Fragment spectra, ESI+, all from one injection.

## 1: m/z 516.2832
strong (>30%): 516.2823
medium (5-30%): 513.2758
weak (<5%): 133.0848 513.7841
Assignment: Best ion formula, uncertain: C22H46NO10S+. A better scan would help confirm this. RT = 4.0 min

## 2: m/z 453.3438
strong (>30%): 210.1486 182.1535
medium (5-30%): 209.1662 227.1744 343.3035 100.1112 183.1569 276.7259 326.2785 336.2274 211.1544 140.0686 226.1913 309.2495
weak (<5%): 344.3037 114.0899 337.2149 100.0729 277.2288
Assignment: Tentatively O=C1CCCCC(=O)NCCCCCCNC(=O)CCCCC(=O)NCCCCCCN1 (C24H44N4O4, [M+H]+). Likely class: Lactams. Confidence 0.54. RT = 4.2 min.
Peak formulas, by exact mass: m/z 100.1112 C6H14N+ | m/z 182.1535 C11H20NO+ | m/z 210.1486 C12H20NO2+ | m/z 226.1913 C12H24N3O+ | m/z 227.1744 C12H23N2O2+ | m/z 309.2495 C13H33N4O4+ | m/z 336.2274 C18H30N3O3+
Possible structures for C24H44N4O4 [M+H]+ (probability): O=C1CCCCC(=O)NCCCCCCNC(=O)CCCCC(=O)NCCCCCCN1 0.54 | something else 0.46

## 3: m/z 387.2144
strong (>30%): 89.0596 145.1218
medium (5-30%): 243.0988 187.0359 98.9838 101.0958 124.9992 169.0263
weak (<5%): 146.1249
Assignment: [M+H]+ of C16H35O8P, probably bis[2-(2-butoxyethoxy)ethyl] hydrogen phosphate, CCCCOCCOCCOP(=O)(O)OCCOCCOCCCC. Likely class: Organic phosphoric acids and derivatives. Confidence 0.70. RT = 4.4 min.
Peak formulas, by exact mass: m/z 89.0596 C4H9O2+ | m/z 98.9838 H4O4P+ | m/z 101.0958 C6H13O+ (piece *CCOCCCC) | m/z 124.9992 C2H6O4P+ | m/z 145.1218 C8H17O2+ (piece *CCOCCOCCCC) | m/z 169.0263 C4H10O5P+ | m/z 187.0359 C4H12O6P+ | m/z 243.0988 C8H20O6P+ (piece *OP(=O)(O)OCCOCCOCCCC)
Possible structures for C16H35O8P [M+H]+ (probability): bis[2-(2-butoxyethoxy)ethyl] hydrogen phosphate, CCCCOCCOCCOP(=O)(O)OCCOCCOCCCC 0.70 | something else 0.30

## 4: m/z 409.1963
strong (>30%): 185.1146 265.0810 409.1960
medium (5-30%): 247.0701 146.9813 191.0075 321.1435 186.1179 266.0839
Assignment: Tentatively bis[2-(2-butoxyethoxy)ethyl] hydrogen phosphate, CCCCOCCOCCOP(=O)(O)OCCOCCOCCCC (C16H35O8P, [M+Na]+). Likely class: Organic phosphoric acids and derivatives. Confidence 0.69. RT = 4.4 min.
Peak formulas, by exact mass: m/z 146.9813 C2H5NaO4P+ | m/z 185.1146 C8H18NaO3+ | m/z 191.0075 C4H9NaO5P+ | m/z 247.0701 C8H17NaO5P+ | m/z 265.0810 C8H19NaO6P+ | m/z 321.1435 C12H27NaO6P+ (C4H8O2 lost) | m/z 409.1960 precursor
Possible structures for C16H35O8P [M+Na]+ (probability): bis[2-(2-butoxyethoxy)ethyl] hydrogen phosphate, CCCCOCCOCCOP(=O)(O)OCCOCCOCCCC 0.69 | something else 0.31

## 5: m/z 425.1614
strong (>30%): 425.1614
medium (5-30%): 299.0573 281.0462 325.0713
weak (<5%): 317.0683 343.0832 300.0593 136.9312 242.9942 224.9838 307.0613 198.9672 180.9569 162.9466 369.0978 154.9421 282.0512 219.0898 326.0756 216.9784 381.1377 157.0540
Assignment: Reads as metal adduct ion. Confidence 0.51. RT = 4.4 min

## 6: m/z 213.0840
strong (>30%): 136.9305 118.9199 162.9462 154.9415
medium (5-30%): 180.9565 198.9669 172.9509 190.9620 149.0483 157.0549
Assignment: Reads as inorganic or metal-containing ion. Confidence 0.80. RT = 4.5 min

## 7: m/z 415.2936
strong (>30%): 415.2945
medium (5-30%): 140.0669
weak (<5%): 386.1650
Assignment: Ion formula C23H40N2NaO3+; adduct and structure open. Another ion of the same compound would help confirm this. RT = 5.3 min

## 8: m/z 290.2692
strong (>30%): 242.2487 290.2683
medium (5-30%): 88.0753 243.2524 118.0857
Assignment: Best ion formula, uncertain: C16H36NO3+. RT = 5.3 min

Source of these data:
Source given for the study: Marine Sediment
Instrument: impact
Extract: 50% methanol
Method: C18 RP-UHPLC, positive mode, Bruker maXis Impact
Material: marine reef sediment
Data set: SEED Sediment Samples Dec 2018
